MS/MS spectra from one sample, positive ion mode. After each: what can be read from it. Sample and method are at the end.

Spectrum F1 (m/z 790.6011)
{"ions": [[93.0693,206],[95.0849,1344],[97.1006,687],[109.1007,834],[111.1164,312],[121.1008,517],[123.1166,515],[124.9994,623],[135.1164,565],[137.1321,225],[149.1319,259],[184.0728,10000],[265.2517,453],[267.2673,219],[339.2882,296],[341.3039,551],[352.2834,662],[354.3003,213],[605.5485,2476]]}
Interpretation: By mass alone: 135.1164 C10H15+, 123.1166 C9H15+, 121.1008 C9H13+, 109.1007 C8H13+, 97.1006 C7H13+, 95.0849 C7H11+. Eluted at 53.0 min.

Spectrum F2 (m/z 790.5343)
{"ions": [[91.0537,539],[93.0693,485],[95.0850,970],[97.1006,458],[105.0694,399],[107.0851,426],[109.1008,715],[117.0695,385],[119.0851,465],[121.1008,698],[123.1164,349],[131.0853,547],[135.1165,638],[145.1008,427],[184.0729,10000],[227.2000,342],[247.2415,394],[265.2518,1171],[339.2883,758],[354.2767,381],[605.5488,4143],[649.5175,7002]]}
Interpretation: Neutral losses: C2H8NO4P to 649.5175. Composition C45H77NO8P+; not identified further. A better scan would help confirm this. Eluted at 54.0 min.

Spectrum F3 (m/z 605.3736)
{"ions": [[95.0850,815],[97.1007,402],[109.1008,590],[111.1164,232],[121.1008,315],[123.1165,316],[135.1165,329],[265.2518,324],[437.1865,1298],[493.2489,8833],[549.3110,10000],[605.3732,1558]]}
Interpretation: Neutral losses: C4H8 to 549.3110. By mass alone: 109.1008 C8H13+, 95.0850 C7H11+. Candidate ion formulas, none certain: C45H49O+ 0.18. Eluted at 54.1 min.

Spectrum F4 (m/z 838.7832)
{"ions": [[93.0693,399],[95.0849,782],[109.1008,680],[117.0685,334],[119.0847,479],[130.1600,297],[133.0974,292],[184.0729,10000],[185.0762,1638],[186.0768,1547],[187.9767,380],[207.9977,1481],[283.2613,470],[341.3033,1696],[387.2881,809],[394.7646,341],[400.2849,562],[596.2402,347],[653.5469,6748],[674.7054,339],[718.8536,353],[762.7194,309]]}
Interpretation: By mass alone: 109.1008 C8H13+, 95.0849 C7H11+. Eluted at 54.5 min.

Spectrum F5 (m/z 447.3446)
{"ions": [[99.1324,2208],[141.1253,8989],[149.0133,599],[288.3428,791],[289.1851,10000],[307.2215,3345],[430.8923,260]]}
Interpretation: Best ion formula, uncertain: C28H47O4+. Some main peaks are unassigned, so the spectrum may be mixed. Eluted at 56.1 min.

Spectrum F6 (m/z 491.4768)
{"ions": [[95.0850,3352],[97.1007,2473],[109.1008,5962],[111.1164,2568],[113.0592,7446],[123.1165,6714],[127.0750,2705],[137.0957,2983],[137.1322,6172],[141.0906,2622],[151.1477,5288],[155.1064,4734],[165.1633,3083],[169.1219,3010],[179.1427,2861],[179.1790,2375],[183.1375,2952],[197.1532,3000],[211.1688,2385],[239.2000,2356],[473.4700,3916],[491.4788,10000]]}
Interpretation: Likely formula C33H62O2 ([M+H]+, ion C33H63O2+). Eluted at 58.5 min.
Structure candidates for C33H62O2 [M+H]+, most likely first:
CCCCCCCCCCCCCCCCCCCCCCCCCCCCC1=CC(C)OC1=O (in silico) (0.13)
other (0.87)

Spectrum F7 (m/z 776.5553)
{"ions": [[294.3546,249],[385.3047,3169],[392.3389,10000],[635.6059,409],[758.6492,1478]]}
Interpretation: Composition C45H79NO7P+; not identified further. Class: Glycerophospholipids. A better scan would help confirm this. Eluted at 58.5 min.

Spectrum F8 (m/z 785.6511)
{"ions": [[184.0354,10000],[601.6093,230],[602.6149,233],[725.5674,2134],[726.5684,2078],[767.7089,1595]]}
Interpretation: Best ion formula, uncertain: C45H90N2O6P+. A better scan would help confirm this. Eluted at 58.6 min.

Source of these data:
Organism: Homo sapiens
Mass spectrometer: LTQ Orbitrap Velos
Preparation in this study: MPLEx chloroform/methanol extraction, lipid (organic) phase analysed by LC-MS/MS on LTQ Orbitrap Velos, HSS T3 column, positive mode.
Sample metadata: time: 0 h; treatment: mock infection; material: primary human microvascular endothelial cells; extract: MPLEx chloroform phase (lipids); method: lipidomics, positive mode, HSS T3 column, LTQ Orbitrap Velos
Dataset: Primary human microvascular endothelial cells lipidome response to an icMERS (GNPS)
